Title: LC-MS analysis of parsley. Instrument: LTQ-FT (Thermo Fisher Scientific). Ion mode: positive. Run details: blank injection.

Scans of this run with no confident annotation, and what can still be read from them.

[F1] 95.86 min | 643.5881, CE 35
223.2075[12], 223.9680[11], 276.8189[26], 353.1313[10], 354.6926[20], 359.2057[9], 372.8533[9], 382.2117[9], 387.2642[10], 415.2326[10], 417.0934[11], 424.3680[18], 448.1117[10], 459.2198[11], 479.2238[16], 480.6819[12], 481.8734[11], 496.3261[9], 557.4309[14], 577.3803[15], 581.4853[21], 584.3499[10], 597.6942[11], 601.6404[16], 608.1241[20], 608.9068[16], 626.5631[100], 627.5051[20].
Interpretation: Neutral losses: NH3 to 626.5631. Tentative formulas, best first: C40H75N4O2+, score 0.22.

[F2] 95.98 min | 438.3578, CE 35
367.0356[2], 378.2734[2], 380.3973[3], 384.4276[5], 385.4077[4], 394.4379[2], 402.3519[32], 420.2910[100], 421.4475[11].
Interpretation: Tentative composition C26H48NO4+. Much of the strong signal is not assigned to this ion.

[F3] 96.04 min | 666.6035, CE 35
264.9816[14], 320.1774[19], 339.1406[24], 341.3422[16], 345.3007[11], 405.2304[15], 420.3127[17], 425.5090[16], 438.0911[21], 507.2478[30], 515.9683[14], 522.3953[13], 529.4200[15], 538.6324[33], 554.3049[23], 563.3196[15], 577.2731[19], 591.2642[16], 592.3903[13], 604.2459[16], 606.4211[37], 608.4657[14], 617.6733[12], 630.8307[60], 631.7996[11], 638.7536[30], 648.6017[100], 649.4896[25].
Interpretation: Tentative composition C41H80NO5+. This scan alone may not settle the call. Much of the strong signal is not assigned to this ion.

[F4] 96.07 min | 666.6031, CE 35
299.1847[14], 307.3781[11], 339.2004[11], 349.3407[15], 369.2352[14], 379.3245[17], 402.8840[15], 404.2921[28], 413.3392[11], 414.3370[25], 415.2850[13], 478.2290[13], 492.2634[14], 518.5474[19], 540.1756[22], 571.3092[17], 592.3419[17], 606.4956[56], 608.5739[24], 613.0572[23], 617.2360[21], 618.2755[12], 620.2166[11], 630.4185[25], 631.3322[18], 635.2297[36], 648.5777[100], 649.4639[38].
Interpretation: Tentative composition C41H80NO5+. This scan alone may not settle the call. Much of the strong signal is not assigned to this ion.

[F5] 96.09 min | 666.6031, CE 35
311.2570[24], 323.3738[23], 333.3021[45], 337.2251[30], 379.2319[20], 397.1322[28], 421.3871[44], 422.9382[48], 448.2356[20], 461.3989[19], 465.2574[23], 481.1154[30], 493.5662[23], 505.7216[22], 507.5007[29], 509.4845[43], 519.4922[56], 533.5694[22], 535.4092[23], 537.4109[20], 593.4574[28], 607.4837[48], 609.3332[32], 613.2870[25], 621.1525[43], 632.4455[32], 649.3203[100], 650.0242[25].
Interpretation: Tentative composition C41H80NO5+. This scan alone may not settle the call. Much of the strong signal is not assigned to this ion.

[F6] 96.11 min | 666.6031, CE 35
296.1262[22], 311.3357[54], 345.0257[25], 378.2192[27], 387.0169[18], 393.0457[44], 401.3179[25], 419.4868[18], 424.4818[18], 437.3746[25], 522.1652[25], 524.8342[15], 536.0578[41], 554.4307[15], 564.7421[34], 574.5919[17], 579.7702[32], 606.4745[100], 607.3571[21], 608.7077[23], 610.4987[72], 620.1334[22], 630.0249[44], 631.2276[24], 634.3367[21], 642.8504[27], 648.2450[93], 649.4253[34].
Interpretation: Tentative composition C41H80NO5+. This scan alone may not settle the call. Much of the strong signal is not assigned to this ion.

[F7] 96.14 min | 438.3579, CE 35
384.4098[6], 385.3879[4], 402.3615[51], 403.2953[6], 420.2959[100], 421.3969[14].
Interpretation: Tentative composition C26H48NO4+. This scan alone may not settle the call. Much of the strong signal is not assigned to this ion.

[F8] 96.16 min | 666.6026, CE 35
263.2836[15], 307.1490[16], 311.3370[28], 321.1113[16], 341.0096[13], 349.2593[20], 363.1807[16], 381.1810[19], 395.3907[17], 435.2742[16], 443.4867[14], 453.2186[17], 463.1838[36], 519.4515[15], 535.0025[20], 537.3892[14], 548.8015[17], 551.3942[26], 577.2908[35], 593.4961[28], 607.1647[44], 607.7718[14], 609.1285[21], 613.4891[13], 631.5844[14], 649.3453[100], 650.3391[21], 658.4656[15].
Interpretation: Tentative composition C41H80NO5+. This scan alone may not settle the call. Much of the strong signal is not assigned to this ion.

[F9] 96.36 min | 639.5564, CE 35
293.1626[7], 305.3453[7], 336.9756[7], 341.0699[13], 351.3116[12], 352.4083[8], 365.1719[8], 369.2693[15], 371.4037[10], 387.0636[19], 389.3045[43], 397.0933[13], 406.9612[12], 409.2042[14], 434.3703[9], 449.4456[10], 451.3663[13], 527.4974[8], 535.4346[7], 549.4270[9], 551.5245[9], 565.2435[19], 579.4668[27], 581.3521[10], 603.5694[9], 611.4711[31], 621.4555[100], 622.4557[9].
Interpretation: Tentative composition C39H75O6+. This scan alone may not settle the call. Much of the strong signal is not assigned to this ion.

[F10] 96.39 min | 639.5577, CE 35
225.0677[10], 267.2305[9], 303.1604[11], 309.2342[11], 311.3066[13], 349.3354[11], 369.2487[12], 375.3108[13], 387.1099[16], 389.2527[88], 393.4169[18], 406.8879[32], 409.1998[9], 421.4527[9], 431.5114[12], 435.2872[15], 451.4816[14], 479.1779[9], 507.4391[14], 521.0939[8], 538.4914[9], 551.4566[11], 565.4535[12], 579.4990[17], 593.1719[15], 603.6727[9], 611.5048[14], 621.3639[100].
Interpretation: Tentative composition C39H75O6+. This scan alone may not settle the call. Much of the strong signal is not assigned to this ion. The spectrum may be mixed.

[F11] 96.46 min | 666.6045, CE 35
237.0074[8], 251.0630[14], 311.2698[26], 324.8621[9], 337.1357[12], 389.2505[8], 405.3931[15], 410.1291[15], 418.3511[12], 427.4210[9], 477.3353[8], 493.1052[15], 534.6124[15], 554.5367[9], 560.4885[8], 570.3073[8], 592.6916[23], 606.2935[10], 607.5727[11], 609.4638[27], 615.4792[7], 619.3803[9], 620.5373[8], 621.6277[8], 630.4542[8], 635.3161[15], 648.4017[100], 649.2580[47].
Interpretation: Tentative composition C41H80NO5+. This scan alone may not settle the call. Much of the strong signal is not assigned to this ion.

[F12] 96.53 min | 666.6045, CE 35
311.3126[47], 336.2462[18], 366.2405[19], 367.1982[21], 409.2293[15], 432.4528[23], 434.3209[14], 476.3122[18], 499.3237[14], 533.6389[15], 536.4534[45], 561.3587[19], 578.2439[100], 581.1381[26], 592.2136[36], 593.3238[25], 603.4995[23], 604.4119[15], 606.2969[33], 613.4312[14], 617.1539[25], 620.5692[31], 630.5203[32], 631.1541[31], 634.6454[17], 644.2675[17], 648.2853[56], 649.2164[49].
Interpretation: Tentative composition C41H80NO5+. This scan alone may not settle the call. Much of the strong signal is not assigned to this ion.

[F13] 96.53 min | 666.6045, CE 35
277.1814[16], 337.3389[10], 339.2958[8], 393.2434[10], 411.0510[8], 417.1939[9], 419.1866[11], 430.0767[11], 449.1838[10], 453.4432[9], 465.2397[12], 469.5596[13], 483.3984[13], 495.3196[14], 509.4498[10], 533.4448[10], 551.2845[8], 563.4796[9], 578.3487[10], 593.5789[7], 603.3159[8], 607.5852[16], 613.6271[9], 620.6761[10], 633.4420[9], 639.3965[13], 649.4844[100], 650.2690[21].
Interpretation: Tentative composition C41H80NO5+. This scan alone may not settle the call. Much of the strong signal is not assigned to this ion.

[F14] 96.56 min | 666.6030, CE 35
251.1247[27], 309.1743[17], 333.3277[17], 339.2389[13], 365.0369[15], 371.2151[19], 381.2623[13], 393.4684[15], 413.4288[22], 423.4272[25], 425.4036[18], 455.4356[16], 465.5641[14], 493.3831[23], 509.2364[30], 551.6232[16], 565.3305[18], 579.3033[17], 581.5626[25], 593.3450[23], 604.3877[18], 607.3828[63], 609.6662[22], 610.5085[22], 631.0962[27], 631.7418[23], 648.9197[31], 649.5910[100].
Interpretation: Tentative composition C41H80NO5+. This scan alone may not settle the call. Much of the strong signal is not assigned to this ion.

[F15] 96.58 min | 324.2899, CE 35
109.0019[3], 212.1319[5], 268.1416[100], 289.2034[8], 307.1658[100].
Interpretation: Tentative composition C20H38NO2+. Much of the strong signal is not assigned to this ion.

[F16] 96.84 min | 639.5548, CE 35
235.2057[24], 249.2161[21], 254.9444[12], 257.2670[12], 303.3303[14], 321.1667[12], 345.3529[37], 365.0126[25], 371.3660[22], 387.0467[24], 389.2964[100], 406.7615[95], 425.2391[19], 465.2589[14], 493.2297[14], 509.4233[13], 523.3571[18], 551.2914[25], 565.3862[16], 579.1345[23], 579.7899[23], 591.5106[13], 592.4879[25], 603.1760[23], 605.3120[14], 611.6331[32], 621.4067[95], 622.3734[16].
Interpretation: Tentative composition C39H75O6+. This scan alone may not settle the call. Much of the strong signal is not assigned to this ion.

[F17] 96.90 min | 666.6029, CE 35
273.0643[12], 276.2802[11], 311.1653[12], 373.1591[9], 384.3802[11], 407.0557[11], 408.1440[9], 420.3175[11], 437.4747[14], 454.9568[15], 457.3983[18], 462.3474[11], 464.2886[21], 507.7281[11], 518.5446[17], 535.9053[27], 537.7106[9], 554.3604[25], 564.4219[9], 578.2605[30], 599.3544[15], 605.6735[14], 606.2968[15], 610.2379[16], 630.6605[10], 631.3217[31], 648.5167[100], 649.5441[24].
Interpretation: Tentative composition C41H80NO5+. This scan alone may not settle the call. Much of the strong signal is not assigned to this ion.

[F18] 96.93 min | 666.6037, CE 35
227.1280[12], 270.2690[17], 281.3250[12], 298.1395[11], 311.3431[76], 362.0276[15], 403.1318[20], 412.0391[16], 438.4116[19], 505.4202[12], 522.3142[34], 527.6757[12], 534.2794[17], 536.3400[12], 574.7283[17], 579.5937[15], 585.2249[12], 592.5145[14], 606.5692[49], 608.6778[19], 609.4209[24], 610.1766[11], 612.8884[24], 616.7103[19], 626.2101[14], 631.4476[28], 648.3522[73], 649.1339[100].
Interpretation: Tentative composition C41H80NO5+. This scan alone may not settle the call. Much of the strong signal is not assigned to this ion.

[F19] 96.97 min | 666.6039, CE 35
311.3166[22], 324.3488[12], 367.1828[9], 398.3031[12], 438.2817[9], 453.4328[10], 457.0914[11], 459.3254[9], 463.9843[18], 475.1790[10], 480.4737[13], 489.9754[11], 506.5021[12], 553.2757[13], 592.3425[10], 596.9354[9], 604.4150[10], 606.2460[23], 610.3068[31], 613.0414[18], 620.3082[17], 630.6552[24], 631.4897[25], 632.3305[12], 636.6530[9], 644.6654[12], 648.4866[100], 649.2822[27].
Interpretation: Tentative composition C41H80NO5+. This scan alone may not settle the call. Much of the strong signal is not assigned to this ion.
